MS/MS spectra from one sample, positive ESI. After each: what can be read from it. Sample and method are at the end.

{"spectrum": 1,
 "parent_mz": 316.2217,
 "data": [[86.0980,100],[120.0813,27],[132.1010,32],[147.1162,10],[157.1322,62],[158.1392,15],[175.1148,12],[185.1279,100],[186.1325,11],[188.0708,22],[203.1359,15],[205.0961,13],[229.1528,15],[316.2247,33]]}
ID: C15H30N3O4+; most likely C15H29N3O4 as [M+H]+. No structure assigned. A better scan would help confirm this. Estimated probability 0.74. Elutes at 153 s.
Structure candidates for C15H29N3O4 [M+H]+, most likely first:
- Leu-Ala-Leu, CC(C)CC(N)C(=O)NC(C)C(=O)NC(CC(C)C)C(=O)O 0.11
- Ala-Ile-Ile, CCC(C)C(NC(=O)C(NC(=O)C(C)N)C(C)CC)C(=O)O 0.05
- Ala-Leu-Leu, CC(C)CC(NC(=O)C(CC(C)C)NC(=O)C(C)N)C(=O)O 0.04
- Ala-Ile-Leu, CCC(C)C(NC(=O)C(C)N)C(=O)NC(CC(C)C)C(=O)O 0.03
- Ala-Leu-Ile, CCC(C)C(NC(=O)C(CC(C)C)NC(=O)C(C)N)C(=O)O 0.03
- other 0.74
Annotated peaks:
- 120.0813: C8H10N+
- 132.1010: C6H14NO2+
- 147.1162: C11H15+
- 157.1322: C8H17N2O+
- 185.1279: C9H17N2O2+
- 229.1528: C11H21N2O3+ (C4H9NO lost)
- 316.2247: C15H30N3O4+ precursor

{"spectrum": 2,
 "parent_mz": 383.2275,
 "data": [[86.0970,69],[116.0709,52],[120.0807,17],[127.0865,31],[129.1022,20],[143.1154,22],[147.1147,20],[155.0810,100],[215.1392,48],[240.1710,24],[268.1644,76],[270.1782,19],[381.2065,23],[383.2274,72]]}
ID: Tentative composition C18H31N4O5+. Estimated probability 0.60. Elutes at 153 s.
Structure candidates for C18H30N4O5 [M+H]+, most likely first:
- CCC(C)C(NC(=O)C1CCCN1C(=O)CN)C(=O)N1CCCC1C(=O)O 0.14
- CC(C)CC(NC(=O)CNC(=O)C1CCCN1)C(=O)N1CCCC1C(=O)O (in silico) 0.03
- CCC(C)C(NC(=O)CNC(=O)C1CCCN1)C(=O)N1CCCC1C(=O)O (in silico) 0.03
- other 0.80
Annotated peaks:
- 86.0970: C5H12N+
- 116.0709: C5H10NO2+
- 120.0807: C8H10N+
- 127.0865: C6H11N2O+
- 129.1022: C6H13N2O+
- 155.0810: C7H11N2O2+
- 215.1392: C10H19N2O3+
- 240.1710: C12H22N3O2+
- 268.1644: C13H22N3O3+
- 270.1782: C13H24N3O3+
- 383.2274: C18H31N4O5+ precursor

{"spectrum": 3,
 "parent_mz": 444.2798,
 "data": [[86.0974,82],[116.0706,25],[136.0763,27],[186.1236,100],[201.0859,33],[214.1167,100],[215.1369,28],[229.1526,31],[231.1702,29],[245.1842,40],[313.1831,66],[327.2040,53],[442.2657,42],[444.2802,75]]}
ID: Tentative composition C20H38N5O6+. A better scan would help confirm this. Estimated probability 0.81. Elutes at 153 s.
Structure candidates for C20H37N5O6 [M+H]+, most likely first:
- CC(C)CC(NC(=O)C(NC(=O)CNC(=O)CN)C(C)C)C(=O)NC(C(=O)O)C(C)C 0.07
- CCC(C)C(NC(=O)C(NC(=O)C(NC(=O)C(N)CC(N)=O)C(C)C)C(C)C)C(=O)O (in silico) 0.03
- other 0.90
Annotated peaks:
- 86.0974: C5H12N+
- 116.0706: C5H10NO2+
- 136.0763: C8H10NO+
- 186.1236: C8H16N3O2+
- 201.0859: C8H13N2O4+
- 214.1167: C9H16N3O3+
- 231.1702: C11H23N2O3+
- 245.1842: C12H25N2O3+
- 444.2802: C20H38N5O6+ precursor

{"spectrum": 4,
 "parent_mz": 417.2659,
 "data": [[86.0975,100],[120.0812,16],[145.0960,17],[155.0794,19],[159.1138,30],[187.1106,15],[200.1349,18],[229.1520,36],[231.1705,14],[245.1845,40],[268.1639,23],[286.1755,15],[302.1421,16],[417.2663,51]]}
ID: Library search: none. Formula: undetermined. Small ions: 145.0960 C6H13N2O2+, 120.0812 C8H10N+, 86.0975 C5H12N+. Often a marker: 120.0812 (phenylalanine immonium), 86.0975 (leucine or isoleucine immonium); isomers are possible. Elutes at 154 s.

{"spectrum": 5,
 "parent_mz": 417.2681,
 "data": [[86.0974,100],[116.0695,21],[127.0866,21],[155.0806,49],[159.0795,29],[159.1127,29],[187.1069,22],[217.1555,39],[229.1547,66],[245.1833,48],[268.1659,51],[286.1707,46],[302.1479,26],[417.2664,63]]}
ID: Tentative composition C19H37N4O6+. This ion alone may not settle the call. Estimated probability 0.60. Elutes at 154 s.
Annotated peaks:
- 86.0974: C5H12N+
- 116.0695: C5H10NO2+
- 127.0866: C6H11N2O+
- 155.0806: C7H11N2O2+
- 159.0795: C11H11O+
- 159.1127: C7H15N2O2+
- 187.1069: C8H15N2O3+
- 217.1555: C10H21N2O3+
- 229.1547: C11H21N2O3+
- 245.1833: C12H25N2O3+
- 268.1659: C13H22N3O3+
- 417.2664: C19H37N4O6+ precursor

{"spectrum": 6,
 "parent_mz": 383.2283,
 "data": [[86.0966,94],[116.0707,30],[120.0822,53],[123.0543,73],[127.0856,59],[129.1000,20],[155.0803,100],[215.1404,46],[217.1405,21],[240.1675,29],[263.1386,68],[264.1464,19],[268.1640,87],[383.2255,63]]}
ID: C18H31N4O5+; most likely C18H30N4O5 as [M+H]+. No structure assigned. A better scan would help confirm this. Estimated probability 0.75. Elutes at 154 s.
Structure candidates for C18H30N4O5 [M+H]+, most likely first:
- CCC(C)C(NC(=O)C1CCCN1C(=O)CN)C(=O)N1CCCC1C(=O)O 0.14
- CC(C)CC(NC(=O)C1CCCN1C(=O)CN)C(=O)N1CCCC1C(=O)O (in silico) 0.03
- other 0.83
Annotated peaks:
- 86.0966: C5H12N+
- 116.0707: C5H10NO2+
- 123.0543: C6H7N2O+
- 127.0856: C6H11N2O+
- 155.0803: C7H11N2O2+
- 263.1386: C14H19N2O3+
- 268.1640: C13H22N3O3+
- 383.2255: C18H31N4O5+ precursor

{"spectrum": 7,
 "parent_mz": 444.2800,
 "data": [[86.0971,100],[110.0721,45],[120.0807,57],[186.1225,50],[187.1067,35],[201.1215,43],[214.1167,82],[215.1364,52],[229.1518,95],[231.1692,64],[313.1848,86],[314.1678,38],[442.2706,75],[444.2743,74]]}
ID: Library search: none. Formula: undetermined. Small ions: 120.0807 C8H10N+, 86.0971 C5H12N+. Often a marker: 120.0807 (phenylalanine immonium), 86.0971 (leucine or isoleucine immonium); isomers are possible. Elutes at 155 s.

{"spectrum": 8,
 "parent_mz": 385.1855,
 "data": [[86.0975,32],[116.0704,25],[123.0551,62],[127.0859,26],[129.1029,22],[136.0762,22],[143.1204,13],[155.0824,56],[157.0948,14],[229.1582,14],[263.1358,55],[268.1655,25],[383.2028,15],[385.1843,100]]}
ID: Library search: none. Formula: undetermined. Small ions: 129.1029 C6H13N2O+, 116.0704 C5H10NO2+, 86.0975 C5H12N+. Often a marker: 86.0975 (leucine or isoleucine immonium); isomers are possible. Elutes at 155 s.

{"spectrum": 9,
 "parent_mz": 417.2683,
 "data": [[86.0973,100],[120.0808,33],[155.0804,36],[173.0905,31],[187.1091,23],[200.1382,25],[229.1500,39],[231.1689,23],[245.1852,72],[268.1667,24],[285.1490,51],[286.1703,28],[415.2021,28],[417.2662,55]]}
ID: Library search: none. Formula: undetermined. Small ions: 120.0808 C8H10N+, 86.0973 C5H12N+. Often a marker: 120.0808 (phenylalanine immonium), 86.0973 (leucine or isoleucine immonium); isomers are possible. Elutes at 155 s.

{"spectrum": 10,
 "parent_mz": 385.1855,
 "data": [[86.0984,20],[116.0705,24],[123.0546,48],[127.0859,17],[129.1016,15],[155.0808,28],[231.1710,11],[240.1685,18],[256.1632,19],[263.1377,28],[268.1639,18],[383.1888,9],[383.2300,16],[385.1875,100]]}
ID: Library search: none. Tentative formulas, best first: C20H25N4O4+ 0.18. Small ions: 116.0705 C5H10NO2+. Elutes at 156 s.

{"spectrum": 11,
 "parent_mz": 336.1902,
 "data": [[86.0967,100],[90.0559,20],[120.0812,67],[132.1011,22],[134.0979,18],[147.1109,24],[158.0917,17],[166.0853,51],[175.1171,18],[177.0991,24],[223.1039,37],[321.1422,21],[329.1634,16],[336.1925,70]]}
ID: Tentative composition C17H26N3O4+. Estimated probability 0.59. Elutes at 159 s.
Structure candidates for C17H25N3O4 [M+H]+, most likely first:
- Leu-Gly-Phe, CC(C)CC(N)C(=O)NCC(=O)NC(Cc1ccccc1)C(=O)O 0.19
- Gly-Leu-Phe, CC(C)CC(NC(=O)CN)C(=O)NC(Cc1ccccc1)C(=O)O 0.13
- Gly-Ile-Phe, CCC(C)C(NC(=O)CN)C(=O)NC(Cc1ccccc1)C(=O)O 0.05
- CCCCC(NC(=O)C(Cc1ccccc1)NC(=O)CN)C(=O)O 0.05
- Ile-Gly-Phe, CCC(C)C(N)C(=O)NCC(=O)NC(Cc1ccccc1)C(=O)O 0.05
- other 0.53
Annotated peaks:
- 86.0967: C5H12N+
- 90.0559: C3H8NO2+
- 120.0812: C8H10N+
- 132.1011: C6H14NO2+
- 158.0917: C6H12N3O2+
- 166.0853: C9H12NO2+
- 336.1925: C17H26N3O4+ precursor

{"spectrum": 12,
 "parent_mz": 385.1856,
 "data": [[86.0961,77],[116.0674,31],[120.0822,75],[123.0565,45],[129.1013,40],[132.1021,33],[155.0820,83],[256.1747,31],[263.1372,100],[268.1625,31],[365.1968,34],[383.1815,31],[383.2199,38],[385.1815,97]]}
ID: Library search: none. Formula: undetermined. Small ions: 86.0961 C5H12N+. Often a marker: 86.0961 (leucine or isoleucine immonium); isomers are possible. Elutes at 159 s.

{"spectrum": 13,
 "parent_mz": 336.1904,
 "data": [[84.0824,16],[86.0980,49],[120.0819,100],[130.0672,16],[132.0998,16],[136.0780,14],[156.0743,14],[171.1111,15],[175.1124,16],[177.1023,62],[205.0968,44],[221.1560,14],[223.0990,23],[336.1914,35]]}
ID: Tentative composition C17H26N3O4+. Estimated probability 0.59. Elutes at 160 s.
Structure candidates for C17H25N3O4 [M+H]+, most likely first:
- Phe-Gly-Leu, CC(C)CC(NC(=O)CNC(=O)C(N)Cc1ccccc1)C(=O)O 0.19
- Leu-Gly-Phe, CC(C)CC(N)C(=O)NCC(=O)NC(Cc1ccccc1)C(=O)O 0.10
- Gly-Phe-Leu, CC(C)CC(NC(=O)C(Cc1ccccc1)NC(=O)CN)C(=O)O 0.05
- Gly-Leu-Phe, CC(C)CC(NC(=O)CN)C(=O)NC(Cc1ccccc1)C(=O)O 0.04
- Ile-Gly-Phe, CCC(C)C(N)C(=O)NCC(=O)NC(Cc1ccccc1)C(=O)O 0.04
- other 0.58
Annotated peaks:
- 120.0819: C8H10N+
- 171.1111: C8H15N2O2+
- 175.1124: C12H15O+
- 177.1023: C10H13N2O+
- 205.0968: C11H13N2O2+
- 336.1914: C17H26N3O4+ precursor

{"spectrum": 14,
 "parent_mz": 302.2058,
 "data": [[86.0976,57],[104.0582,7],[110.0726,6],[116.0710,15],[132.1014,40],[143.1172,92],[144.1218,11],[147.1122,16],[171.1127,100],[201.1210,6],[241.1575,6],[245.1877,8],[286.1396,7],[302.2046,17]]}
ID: Tentative composition C14H28N3O4+. Estimated probability 0.79. Elutes at 161 s.
Structure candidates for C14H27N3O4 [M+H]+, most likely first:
- CC(C)CC(N)C(=O)NCC(=O)NC(CC(C)C)C(=O)O 0.07
- Gly-Leu-Leu, CC(C)CC(NC(=O)C(CC(C)C)NC(=O)CN)C(=O)O 0.06
- Gly-Leu-Ile, CCC(C)C(NC(=O)C(CC(C)C)NC(=O)CN)C(=O)O 0.06
- Gly-Ile-Leu, CCC(C)C(NC(=O)CN)C(=O)NC(CC(C)C)C(=O)O 0.04
- Ala-Val-Leu, CC(C)CC(NC(=O)C(NC(=O)C(C)N)C(C)C)C(=O)O 0.03
- other 0.74
Annotated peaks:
- 86.0976: C5H12N+
- 116.0710: C5H10NO2+
- 132.1014: C6H14NO2+
- 143.1172: C7H15N2O+
- 147.1122: C6H15N2O2+
- 171.1127: C8H15N2O2+
- 201.1210: C9H17N2O3+
- 302.2046: C14H28N3O4+ precursor

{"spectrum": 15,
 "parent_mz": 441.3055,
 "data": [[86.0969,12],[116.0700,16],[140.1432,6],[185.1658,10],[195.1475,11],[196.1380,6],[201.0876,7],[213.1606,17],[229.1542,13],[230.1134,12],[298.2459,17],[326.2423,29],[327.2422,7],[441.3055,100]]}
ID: Tentative composition C22H41N4O5+. Estimated probability 0.65. Elutes at 161 s.
Annotated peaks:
- 86.0969: C5H12N+
- 116.0700: C5H10NO2+
- 140.1432: C9H18N+
- 185.1658: C10H21N2O+
- 195.1475: C11H19N2O+
- 201.0876: C8H13N2O4+
- 213.1606: C11H21N2O2+
- 229.1542: C11H21N2O3+
- 230.1134: C9H16N3O4+
- 298.2459: C16H32N3O2+
- 326.2423: C17H32N3O3+
- 327.2422: C21H31N2O+
- 441.3055: C22H41N4O5+ precursor

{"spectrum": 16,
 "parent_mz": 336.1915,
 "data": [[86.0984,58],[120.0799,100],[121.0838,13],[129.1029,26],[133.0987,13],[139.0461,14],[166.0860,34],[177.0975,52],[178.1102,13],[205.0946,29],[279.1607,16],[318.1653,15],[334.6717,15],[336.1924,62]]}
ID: Tentative composition C17H26N3O4+. Estimated probability 0.58. Elutes at 161 s.
Structure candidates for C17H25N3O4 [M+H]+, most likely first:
- Leu-Gly-Phe, CC(C)CC(N)C(=O)NCC(=O)NC(Cc1ccccc1)C(=O)O 0.19
- Gly-Phe-Leu, CC(C)CC(NC(=O)C(Cc1ccccc1)NC(=O)CN)C(=O)O 0.06
- Phe-Gly-Leu, CC(C)CC(NC(=O)CNC(=O)C(N)Cc1ccccc1)C(=O)O 0.06
- Gly-Leu-Phe, CC(C)CC(NC(=O)CN)C(=O)NC(Cc1ccccc1)C(=O)O 0.05
- Ile-Gly-Phe, CCC(C)C(N)C(=O)NCC(=O)NC(Cc1ccccc1)C(=O)O 0.04
- other 0.60
Annotated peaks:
- 120.0799: C8H10N+
- 129.1029: C6H13N2O+
- 166.0860: C9H12NO2+
- 279.1607: C16H23O4+ (CH3N3 lost)
- 336.1924: C17H26N3O4+ precursor

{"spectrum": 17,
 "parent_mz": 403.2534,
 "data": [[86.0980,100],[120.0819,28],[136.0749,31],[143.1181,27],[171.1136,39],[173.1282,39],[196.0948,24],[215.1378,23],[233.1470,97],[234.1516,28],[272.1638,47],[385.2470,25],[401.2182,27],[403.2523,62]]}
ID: C18H35N4O6+; most likely C18H34N4O6 as [M+H]+. No structure assigned. A better scan would help confirm this. Estimated probability 0.91. Elutes at 161 s.
Annotated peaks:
- 120.0819: C8H10N+
- 136.0749: C8H10NO+
- 143.1181: C7H15N2O+
- 171.1136: C8H15N2O2+
- 173.1282: C8H17N2O2+
- 215.1378: C10H19N2O3+
- 233.1470: C10H21N2O4+
- 272.1638: C17H22NO2+
- 385.2470: C18H33N4O5+ (H2O lost)
- 403.2523: C18H35N4O6+ precursor

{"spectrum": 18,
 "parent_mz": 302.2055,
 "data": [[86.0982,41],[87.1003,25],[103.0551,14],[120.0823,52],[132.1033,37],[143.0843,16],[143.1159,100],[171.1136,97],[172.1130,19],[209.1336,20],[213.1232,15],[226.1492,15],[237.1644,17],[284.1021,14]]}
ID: Tentative composition C14H28N3O4+. A better scan would help confirm this. Much of the strong signal is not assigned to this ion. Elutes at 162 s.

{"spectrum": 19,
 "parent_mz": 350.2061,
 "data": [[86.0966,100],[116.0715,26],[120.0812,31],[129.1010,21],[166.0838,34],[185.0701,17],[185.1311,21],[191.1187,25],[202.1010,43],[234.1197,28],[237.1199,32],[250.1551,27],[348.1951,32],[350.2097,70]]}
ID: C18H28N3O4+; most likely C18H27N3O4 as [M+H]+. No structure assigned. A better scan would help confirm this. Estimated probability 0.90. Elutes at 162 s.
Structure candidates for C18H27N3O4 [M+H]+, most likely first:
- Ala-Phe-Leu, CC(C)CC(NC(=O)C(Cc1ccccc1)NC(=O)C(C)N)C(=O)O 0.19
- Ala-Phe-Ile, CCC(C)C(NC(=O)C(Cc1ccccc1)NC(=O)C(C)N)C(=O)O 0.07
- Phe-Ala-Ile, CCC(C)C(NC(=O)C(C)NC(=O)C(N)Cc1ccccc1)C(=O)O 0.03
- other 0.71
Annotated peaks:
- 86.0966: C5H12N+
- 116.0715: C5H10NO2+
- 120.0812: C8H10N+
- 129.1010: C6H13N2O+
- 185.0701: C11H9N2O+
- 185.1311: C14H17+
- 191.1187: C11H15N2O+
- 250.1551: C13H20N3O2+
- 350.2097: C18H28N3O4+ precursor

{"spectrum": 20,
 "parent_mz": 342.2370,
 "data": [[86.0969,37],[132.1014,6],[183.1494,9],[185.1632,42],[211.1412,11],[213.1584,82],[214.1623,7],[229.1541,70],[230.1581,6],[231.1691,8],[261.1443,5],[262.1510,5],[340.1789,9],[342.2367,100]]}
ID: Tentatively diprotin A, CCC(C)C(N)C(=O)N1CCCC1C(=O)NC(C(=O)O)C(C)CC or a related isomer (C17H31N3O4, [M+H]+). Estimated probability 0.59. Elutes at 163 s.
Structure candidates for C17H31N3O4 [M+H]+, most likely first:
- diprotin A, CCC(C)C(N)C(=O)N1CCCC1C(=O)NC(C(=O)O)C(C)CC 0.15
- other 0.85
Annotated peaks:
- 86.0969: C5H12N+
- 132.1014: C6H14NO2+
- 183.1494: C10H19N2O+
- 185.1632: C10H21N2O+
- 213.1584: C11H21N2O2+
- 229.1541: C11H21N2O3+
- 231.1691: C11H23N2O3+
- 342.2367: C17H32N3O4+ precursor

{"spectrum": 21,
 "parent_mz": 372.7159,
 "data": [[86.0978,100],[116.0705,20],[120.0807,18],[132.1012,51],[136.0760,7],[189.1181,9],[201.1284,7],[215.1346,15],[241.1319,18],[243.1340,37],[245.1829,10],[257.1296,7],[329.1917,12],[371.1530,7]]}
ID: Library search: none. Formula: undetermined. Small ions: 120.0807 C8H10N+, 116.0705 C5H10NO2+. Often a marker: 120.0807 (phenylalanine immonium); isomers are possible. Elutes at 163 s.

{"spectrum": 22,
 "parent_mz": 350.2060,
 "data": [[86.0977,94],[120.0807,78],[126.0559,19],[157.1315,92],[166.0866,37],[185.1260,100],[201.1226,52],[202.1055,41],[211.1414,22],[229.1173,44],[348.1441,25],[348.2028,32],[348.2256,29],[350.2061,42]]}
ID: Composition C18H28N3O4+; not identified further. A better scan would help confirm this. Elutes at 164 s.

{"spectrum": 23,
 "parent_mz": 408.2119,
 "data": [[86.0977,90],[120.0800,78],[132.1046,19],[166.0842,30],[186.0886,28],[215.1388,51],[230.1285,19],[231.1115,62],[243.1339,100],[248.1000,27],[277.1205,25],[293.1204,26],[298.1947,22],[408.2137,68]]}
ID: Tentative composition C20H30N3O6+. Estimated probability 0.59. Elutes at 165 s.
Structure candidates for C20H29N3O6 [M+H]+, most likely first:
- Ile-Glu-Phe, CCC(C)C(N)C(=O)NC(CCC(=O)O)C(=O)NC(Cc1ccccc1)C(=O)O 0.25
- Glu-Ile-Phe, CCC(C)C(NC(=O)C(N)CCC(=O)O)C(=O)NC(Cc1ccccc1)C(=O)O 0.07
- Leu-Glu-Phe, CC(C)CC(N)C(=O)NC(CCC(=O)O)C(=O)NC(Cc1ccccc1)C(=O)O 0.07
- other 0.61
Annotated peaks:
- 86.0977: C5H12N+
- 120.0800: C8H10N+
- 215.1388: C10H19N2O3+
- 230.1285: C13H16N3O+
- 231.1115: C13H15N2O2+
- 243.1339: C11H19N2O4+
- 277.1205: C19H17O2+
- 408.2137: C20H30N3O6+ precursor

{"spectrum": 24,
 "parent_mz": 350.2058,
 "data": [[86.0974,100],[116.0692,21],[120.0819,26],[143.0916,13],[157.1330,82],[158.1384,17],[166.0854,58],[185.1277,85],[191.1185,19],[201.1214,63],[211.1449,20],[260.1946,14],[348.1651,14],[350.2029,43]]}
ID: Tentative composition C18H28N3O4+. Estimated probability 0.59. Elutes at 165 s.
Structure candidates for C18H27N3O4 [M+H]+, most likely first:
- Leu-Ala-Phe, CC(C)CC(N)C(=O)NC(C)C(=O)NC(Cc1ccccc1)C(=O)O 0.14
- Ala-Leu-Phe, CC(C)CC(NC(=O)C(C)N)C(=O)NC(Cc1ccccc1)C(=O)O 0.10
- Ala-Ile-Phe, CCC(C)C(NC(=O)C(C)N)C(=O)NC(Cc1ccccc1)C(=O)O 0.09
- Ile-Ala-Phe, CCC(C)C(N)C(=O)NC(C)C(=O)NC(Cc1ccccc1)C(=O)O 0.06
- other 0.61
Annotated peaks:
- 86.0974: C5H12N+
- 116.0692: C5H10NO2+
- 120.0819: C8H10N+
- 157.1330: C8H17N2O+
- 166.0854: C9H12NO2+
- 185.1277: C9H17N2O2+
- 191.1185: C11H15N2O+
- 201.1214: C9H17N2O3+
- 211.1449: C11H19N2O2+
- 350.2029: C18H28N3O4+ precursor

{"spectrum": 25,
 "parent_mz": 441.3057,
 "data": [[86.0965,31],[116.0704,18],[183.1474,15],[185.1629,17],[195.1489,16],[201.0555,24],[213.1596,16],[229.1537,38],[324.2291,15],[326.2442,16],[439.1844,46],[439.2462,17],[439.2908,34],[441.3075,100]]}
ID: C22H41N4O5+; most likely C22H40N4O5 as [M+H]+. No structure assigned. Estimated probability 0.88. Elutes at 166 s.
Annotated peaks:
- 86.0965: C5H12N+
- 116.0704: C5H10NO2+
- 183.1474: C10H19N2O+
- 185.1629: C10H21N2O+
- 195.1489: C11H19N2O+
- 201.0555: C12H9O3+
- 213.1596: C11H21N2O2+
- 229.1537: C11H21N2O3+
- 324.2291: C17H30N3O3+
- 326.2442: C17H32N3O3+
- 441.3075: C22H41N4O5+ precursor

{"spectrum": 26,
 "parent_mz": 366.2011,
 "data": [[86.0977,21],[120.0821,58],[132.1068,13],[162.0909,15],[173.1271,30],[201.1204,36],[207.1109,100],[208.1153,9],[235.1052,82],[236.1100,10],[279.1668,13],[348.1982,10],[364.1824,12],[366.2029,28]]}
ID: C18H28N3O5+; most likely C18H27N3O5 as [M+H]+. No structure assigned. Estimated probability 0.94. Elutes at 167 s.
Structure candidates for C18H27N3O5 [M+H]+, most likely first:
- Ser-Phe-Ile, CCC(C)C(NC(=O)C(Cc1ccccc1)NC(=O)C(N)CO)C(=O)O 0.17
- other 0.83
Annotated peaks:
- 162.0909: C10H12NO+
- 173.1271: C8H17N2O2+
- 207.1109: C11H15N2O2+
- 235.1052: C12H15N2O3+
- 366.2029: C18H28N3O5+ precursor

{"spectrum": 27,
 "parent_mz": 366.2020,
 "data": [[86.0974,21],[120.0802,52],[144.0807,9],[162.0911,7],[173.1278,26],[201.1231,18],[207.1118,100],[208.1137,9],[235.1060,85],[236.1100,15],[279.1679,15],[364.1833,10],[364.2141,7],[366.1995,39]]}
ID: C18H28N3O5+; most likely C18H27N3O5 as [M+H]+. No structure assigned. Likely class: Polypeptides. Estimated probability 0.96. Elutes at 167 s.
Structure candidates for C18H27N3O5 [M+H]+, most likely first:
- Ser-Phe-Ile, CCC(C)C(NC(=O)C(Cc1ccccc1)NC(=O)C(N)CO)C(=O)O 0.17
- other 0.83
Annotated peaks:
- 86.0974: C5H12N+
- 120.0802: C8H10N+
- 144.0807: C10H10N+
- 162.0911: C10H12NO+
- 173.1278: C8H17N2O2+
- 201.1231: C9H17N2O3+
- 207.1118: C11H15N2O2+
- 235.1060: C12H15N2O3+
- 279.1679: C15H23N2O3+ (C3H5NO2 lost)
- 366.1995: C18H28N3O5+ precursor

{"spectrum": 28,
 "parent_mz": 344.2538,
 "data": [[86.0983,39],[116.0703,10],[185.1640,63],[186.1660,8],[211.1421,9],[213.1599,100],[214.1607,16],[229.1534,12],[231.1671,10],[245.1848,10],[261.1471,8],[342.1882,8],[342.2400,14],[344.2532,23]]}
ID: Tentatively Ile-Val-Leu, CCC(C)C(N)C(=O)NC(C(=O)NC(CC(C)C)C(=O)O)C(C)C or a related isomer (C17H33N3O4, [M+H]+). Likely class: Polypeptides. Estimated probability 0.50. Elutes at 167 s.
Annotated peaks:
- 116.0703: C5H10NO2+
- 185.1640: C10H21N2O+
- 211.1421: C11H19N2O2+
- 213.1599: C11H21N2O2+
- 229.1534: C11H21N2O3+
- 245.1848: C12H25N2O3+ (C5H9NO lost)
- 344.2532: C17H34N3O4+ precursor

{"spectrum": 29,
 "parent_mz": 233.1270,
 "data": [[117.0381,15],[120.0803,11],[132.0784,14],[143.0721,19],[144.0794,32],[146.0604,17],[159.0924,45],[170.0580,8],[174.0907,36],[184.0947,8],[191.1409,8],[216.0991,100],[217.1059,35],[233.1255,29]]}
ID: Composition C13H17N2O2+; not identified further. A better scan would help confirm this. Elutes at 168 s.

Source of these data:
Organism: Mus musculus
MS platform: maXis
Preparation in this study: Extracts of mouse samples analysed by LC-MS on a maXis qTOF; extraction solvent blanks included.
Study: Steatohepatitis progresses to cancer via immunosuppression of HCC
